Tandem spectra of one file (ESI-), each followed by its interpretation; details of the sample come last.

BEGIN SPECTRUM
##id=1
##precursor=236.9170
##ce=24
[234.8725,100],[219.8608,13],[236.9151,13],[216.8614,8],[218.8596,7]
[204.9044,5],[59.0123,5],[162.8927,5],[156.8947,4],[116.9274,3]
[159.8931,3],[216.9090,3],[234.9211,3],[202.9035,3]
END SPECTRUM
Reads as inorganic or metal-containing ion. The spectrum may be mixed. tR 15.4 min.

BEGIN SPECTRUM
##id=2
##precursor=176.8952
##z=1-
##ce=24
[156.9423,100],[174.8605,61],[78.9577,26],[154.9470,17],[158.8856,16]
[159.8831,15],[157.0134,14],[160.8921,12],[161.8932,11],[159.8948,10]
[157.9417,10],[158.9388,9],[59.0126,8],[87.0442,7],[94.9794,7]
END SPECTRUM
Reads as inorganic or metal-containing ion. The spectrum may be mixed. tR 15.4 min.

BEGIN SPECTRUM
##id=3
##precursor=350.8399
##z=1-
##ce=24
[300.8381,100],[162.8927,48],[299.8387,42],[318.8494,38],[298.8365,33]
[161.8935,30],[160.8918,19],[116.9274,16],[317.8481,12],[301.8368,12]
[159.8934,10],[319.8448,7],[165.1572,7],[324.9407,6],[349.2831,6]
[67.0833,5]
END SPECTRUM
Reads as inorganic or metal-containing ion. tR 15.4 min.

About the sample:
Sample origin: Homo sapiens
Mass spectrometer: Thermo Q Exactive Orbitrap
Study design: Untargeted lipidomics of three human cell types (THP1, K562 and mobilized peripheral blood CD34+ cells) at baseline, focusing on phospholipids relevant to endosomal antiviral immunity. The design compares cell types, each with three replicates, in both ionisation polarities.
Strain: K562
Material: cultured cells
Genotype: IFITM3 overexpression
Run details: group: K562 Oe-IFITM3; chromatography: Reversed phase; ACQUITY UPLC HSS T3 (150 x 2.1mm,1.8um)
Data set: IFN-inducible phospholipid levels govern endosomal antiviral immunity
